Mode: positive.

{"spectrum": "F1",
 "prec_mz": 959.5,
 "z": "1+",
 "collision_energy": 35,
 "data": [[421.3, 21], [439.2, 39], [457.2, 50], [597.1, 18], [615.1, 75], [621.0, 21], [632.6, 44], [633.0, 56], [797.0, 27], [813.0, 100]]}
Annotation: Tentative composition C48H79O19+. This spectrum alone may not be enough to confirm it. Eluted at 40.8 min.

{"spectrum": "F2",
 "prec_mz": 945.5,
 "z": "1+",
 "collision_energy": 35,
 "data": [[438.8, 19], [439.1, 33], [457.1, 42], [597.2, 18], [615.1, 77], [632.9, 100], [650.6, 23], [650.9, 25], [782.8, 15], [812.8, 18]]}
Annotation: Tentative composition C48H81O14S2+. This spectrum alone may not be enough to confirm it. Eluted at 41.4 min.

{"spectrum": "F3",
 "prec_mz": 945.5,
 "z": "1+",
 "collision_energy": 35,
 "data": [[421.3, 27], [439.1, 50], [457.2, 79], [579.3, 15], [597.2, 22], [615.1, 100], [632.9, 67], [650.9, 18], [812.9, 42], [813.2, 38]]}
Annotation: Tentative composition C48H81O14S2+. This spectrum alone may not be enough to confirm it. Eluted at 44.0 min.

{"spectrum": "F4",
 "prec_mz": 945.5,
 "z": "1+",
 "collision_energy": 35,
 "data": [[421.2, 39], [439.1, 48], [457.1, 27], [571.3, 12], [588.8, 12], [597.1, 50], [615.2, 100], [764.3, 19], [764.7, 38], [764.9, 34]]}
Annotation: Tentative composition C48H81O14S2+. This spectrum alone may not be enough to confirm it. Eluted at 43.5 min.

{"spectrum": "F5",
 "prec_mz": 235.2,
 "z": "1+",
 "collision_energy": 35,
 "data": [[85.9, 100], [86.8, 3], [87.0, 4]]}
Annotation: Tentative composition C14H23N2O+. This spectrum alone may not be enough to confirm it. Eluted at 43.8 min.

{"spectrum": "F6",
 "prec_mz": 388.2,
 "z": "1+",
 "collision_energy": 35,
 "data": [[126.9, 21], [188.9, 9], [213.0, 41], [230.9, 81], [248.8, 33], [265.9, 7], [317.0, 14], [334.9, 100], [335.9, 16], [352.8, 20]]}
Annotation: Tentative composition C17H26NO9+. This spectrum alone may not be enough to confirm it. Eluted at 40.0 min.

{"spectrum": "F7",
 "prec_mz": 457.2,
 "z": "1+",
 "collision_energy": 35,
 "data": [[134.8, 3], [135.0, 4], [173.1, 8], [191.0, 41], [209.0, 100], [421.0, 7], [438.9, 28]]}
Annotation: Tentative composition C22H33O10+. This spectrum alone may not be enough to confirm it. Estimated probability 0.71. Eluted at 43.1 min.

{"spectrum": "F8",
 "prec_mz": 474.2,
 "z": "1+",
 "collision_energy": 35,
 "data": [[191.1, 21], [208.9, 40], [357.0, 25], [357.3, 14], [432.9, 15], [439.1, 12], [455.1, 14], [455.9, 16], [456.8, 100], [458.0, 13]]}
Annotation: Tentative composition C22H36NO10+. This spectrum alone may not be enough to confirm it. Eluted at 43.2 min.

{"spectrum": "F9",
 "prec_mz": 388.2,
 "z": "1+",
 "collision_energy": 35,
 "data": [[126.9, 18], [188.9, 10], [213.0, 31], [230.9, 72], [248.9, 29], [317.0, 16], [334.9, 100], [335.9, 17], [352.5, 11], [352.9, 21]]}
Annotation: Tentative composition C17H26NO9+. This spectrum alone may not be enough to confirm it. Eluted at 40.2 min.

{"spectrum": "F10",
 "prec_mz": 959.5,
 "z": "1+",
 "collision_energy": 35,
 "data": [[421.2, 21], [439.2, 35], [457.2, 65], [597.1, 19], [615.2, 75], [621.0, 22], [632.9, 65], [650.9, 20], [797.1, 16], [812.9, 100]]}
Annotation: Tentative composition C48H79O19+. This spectrum alone may not be enough to confirm it. Eluted at 41.0 min.

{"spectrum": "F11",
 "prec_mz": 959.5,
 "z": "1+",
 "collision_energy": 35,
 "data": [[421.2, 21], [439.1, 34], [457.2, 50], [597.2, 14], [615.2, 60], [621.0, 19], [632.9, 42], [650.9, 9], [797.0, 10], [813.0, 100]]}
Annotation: Tentative composition C48H79O19+. This spectrum alone may not be enough to confirm it. Eluted at 43.6 min.

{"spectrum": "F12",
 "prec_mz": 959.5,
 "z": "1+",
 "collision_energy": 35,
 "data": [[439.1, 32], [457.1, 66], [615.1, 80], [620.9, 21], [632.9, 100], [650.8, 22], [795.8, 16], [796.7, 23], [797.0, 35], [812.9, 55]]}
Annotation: Tentative composition C48H79O19+. This spectrum alone may not be enough to confirm it. Eluted at 43.4 min.

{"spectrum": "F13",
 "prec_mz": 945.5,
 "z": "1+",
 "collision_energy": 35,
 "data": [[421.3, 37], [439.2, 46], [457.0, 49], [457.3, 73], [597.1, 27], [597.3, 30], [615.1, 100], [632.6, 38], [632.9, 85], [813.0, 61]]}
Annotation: Tentative composition C48H81O14S2+. This spectrum alone may not be enough to confirm it. Eluted at 41.2 min.

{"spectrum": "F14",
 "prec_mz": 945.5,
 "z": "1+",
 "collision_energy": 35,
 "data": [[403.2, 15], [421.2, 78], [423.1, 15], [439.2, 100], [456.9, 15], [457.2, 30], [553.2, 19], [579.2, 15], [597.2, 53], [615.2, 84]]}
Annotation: Tentative composition C48H81O14S2+. This spectrum alone may not be enough to confirm it. Estimated probability 0.75. Eluted at 45.1 min.
Possible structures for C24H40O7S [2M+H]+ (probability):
Ursodeoxycholic acid 3-sulfate, CC(CCC(=O)O)C1CCC2C3C(O)CC4CC(OS(=O)(=O)O)CCC4(C)C3CCC12C: 0.08
CC(CCC(=O)O)C1CCC2C3CCC4CC(OS(=O)(=O)O)CCC4(C)C3CC(O)C12C: 0.07
deoxycholic acid 12-sulfate, CC(CCC(=O)O)C1CCC2C3CCC4CC(O)CCC4(C)C3CC(OS(=O)(=O)O)C12C: 0.03
not listed: 0.82

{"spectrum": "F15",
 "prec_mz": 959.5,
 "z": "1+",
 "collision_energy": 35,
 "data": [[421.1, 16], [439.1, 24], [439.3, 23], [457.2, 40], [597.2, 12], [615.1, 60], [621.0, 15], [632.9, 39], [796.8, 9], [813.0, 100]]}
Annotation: Tentative composition C48H79O19+. This spectrum alone may not be enough to confirm it. Eluted at 39.5 min.

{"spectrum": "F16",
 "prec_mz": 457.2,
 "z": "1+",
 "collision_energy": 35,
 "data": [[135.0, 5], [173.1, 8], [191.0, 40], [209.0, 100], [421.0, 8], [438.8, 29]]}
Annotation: Tentative composition C22H33O10+. This spectrum alone may not be enough to confirm it. Eluted at 43.3 min.

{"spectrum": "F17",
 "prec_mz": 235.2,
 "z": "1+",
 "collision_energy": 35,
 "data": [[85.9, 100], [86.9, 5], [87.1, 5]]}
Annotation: Tentative composition C14H23N2O+. This spectrum alone may not be enough to confirm it. Eluted at 47.6 min.

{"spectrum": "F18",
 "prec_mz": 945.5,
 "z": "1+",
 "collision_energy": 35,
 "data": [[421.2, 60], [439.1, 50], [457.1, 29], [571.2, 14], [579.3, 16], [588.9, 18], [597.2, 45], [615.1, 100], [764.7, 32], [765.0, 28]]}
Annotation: Tentative composition C48H81O14S2+. This spectrum alone may not be enough to confirm it. Eluted at 45.3 min.

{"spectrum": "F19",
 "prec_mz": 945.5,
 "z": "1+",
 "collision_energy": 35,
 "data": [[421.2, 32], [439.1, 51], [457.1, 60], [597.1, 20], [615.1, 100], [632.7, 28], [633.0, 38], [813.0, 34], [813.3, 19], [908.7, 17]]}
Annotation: Tentative composition C48H81O14S2+. This spectrum alone may not be enough to confirm it. Eluted at 43.9 min.

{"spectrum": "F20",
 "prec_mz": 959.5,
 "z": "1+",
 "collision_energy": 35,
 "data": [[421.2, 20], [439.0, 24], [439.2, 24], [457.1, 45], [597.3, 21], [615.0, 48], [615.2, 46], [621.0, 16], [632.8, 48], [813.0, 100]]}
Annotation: Tentative composition C48H79O19+. This spectrum alone may not be enough to confirm it. Eluted at 43.8 min.

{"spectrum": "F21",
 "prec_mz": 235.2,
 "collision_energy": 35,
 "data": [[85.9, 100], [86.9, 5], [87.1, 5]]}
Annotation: Tentative composition C14H23N2O+. This spectrum alone may not be enough to confirm it. Eluted at 45.3 min.

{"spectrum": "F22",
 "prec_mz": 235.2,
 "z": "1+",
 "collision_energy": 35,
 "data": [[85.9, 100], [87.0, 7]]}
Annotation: Tentative composition C14H23N2O+. This spectrum alone may not be enough to confirm it. Eluted at 42.0 min.

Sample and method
Organism listed for the study: Lotus japonicus
Acquired on: LTQ-FT (Thermo Fisher Scientific)
Sample: tissue: stem; ecotype: MG-20; organism: Lotus japonicus
Title: Metabolic profiling of flavonoids in Lotus japonicus
